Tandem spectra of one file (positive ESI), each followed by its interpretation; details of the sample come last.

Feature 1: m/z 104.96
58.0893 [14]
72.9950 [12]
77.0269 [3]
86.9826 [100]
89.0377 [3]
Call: Likely inorganic or metal-containing ion. A better scan would help confirm this. Retention time: 7.1 min.

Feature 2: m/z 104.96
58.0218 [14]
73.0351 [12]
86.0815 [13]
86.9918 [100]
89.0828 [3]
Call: Likely inorganic or metal-containing ion. A better scan would help confirm this. Retention time: 7.1 min.

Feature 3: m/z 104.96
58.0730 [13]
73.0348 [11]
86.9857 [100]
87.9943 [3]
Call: Likely inorganic or metal-containing ion. A better scan would help confirm this. Retention time: 7.1 min.

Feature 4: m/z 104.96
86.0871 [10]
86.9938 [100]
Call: Likely inorganic or metal-containing ion. A better scan would help confirm this. Retention time: 7.0 min.

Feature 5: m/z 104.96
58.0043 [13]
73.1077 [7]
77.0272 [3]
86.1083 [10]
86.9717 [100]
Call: Likely inorganic or metal-containing ion. A better scan would help confirm this. Retention time: 6.8 min.

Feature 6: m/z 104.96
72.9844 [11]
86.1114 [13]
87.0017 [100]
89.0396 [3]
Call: Likely inorganic or metal-containing ion. A better scan would help confirm this. Retention time: 7.2 min.

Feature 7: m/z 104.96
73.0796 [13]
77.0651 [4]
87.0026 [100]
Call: Likely inorganic or metal-containing ion. A better scan would help confirm this. Retention time: 7.4 min.

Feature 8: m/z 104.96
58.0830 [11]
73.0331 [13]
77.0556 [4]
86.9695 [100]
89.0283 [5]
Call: Likely inorganic or metal-containing ion. A better scan would help confirm this. Retention time: 7.3 min.

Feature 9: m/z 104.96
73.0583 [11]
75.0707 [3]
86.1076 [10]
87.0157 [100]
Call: Likely inorganic or metal-containing ion. A better scan would help confirm this. Retention time: 7.0 min.

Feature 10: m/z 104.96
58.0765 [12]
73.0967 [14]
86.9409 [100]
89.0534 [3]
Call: Likely inorganic or metal-containing ion. A better scan would help confirm this. Retention time: 6.9 min.

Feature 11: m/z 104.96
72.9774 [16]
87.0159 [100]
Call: Likely inorganic or metal-containing ion. A better scan would help confirm this. Retention time: 7.3 min.

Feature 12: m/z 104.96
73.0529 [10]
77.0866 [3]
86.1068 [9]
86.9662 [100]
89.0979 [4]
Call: Likely inorganic or metal-containing ion. A better scan would help confirm this. Retention time: 7.1 min.

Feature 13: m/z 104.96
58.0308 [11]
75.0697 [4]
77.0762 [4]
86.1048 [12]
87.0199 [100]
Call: Likely inorganic or metal-containing ion. A better scan would help confirm this. Retention time: 7.3 min.

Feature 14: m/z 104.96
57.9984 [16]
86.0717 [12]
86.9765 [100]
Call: Likely inorganic or metal-containing ion. A better scan would help confirm this. Retention time: 7.3 min.

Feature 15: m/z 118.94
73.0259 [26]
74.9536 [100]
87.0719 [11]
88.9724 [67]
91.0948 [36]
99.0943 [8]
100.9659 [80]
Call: Likely inorganic or metal-containing ion. A better scan would help confirm this. Retention time: 6.7 min.

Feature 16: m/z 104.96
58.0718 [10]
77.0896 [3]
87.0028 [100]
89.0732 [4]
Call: Likely inorganic or metal-containing ion. A better scan would help confirm this. Retention time: 6.8 min.

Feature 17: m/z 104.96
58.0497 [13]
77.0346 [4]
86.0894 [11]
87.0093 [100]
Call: Likely inorganic or metal-containing ion. A better scan would help confirm this. Retention time: 7.4 min.

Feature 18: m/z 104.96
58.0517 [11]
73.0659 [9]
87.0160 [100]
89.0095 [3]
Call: Likely inorganic or metal-containing ion. A better scan would help confirm this. Retention time: 6.8 min.

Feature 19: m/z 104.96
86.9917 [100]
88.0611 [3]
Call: Likely inorganic or metal-containing ion. A better scan would help confirm this. Retention time: 7.1 min.

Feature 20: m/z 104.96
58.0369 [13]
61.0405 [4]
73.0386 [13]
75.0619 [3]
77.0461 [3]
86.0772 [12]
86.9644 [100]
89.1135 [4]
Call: Likely inorganic or metal-containing ion. A better scan would help confirm this. Retention time: 7.4 min.

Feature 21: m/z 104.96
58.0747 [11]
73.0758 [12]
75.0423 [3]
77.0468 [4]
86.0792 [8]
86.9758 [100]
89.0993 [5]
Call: Likely inorganic or metal-containing ion. A better scan would help confirm this. Retention time: 6.9 min.

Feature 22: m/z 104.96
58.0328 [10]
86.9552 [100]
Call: Likely inorganic or metal-containing ion. A better scan would help confirm this. Retention time: 7.0 min.

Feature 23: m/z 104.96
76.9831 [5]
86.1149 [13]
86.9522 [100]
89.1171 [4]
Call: Likely inorganic or metal-containing ion. A better scan would help confirm this. Retention time: 7.4 min.

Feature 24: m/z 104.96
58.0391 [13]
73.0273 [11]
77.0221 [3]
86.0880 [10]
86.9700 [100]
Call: Likely inorganic or metal-containing ion. Retention time: 7.0 min.

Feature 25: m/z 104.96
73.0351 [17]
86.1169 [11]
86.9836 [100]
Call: Likely inorganic or metal-containing ion. A better scan would help confirm this. Retention time: 6.8 min.

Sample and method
MS platform: LTQ Orbitrap Velos (Thermo Scientific)
Run type: pooled QC
Project: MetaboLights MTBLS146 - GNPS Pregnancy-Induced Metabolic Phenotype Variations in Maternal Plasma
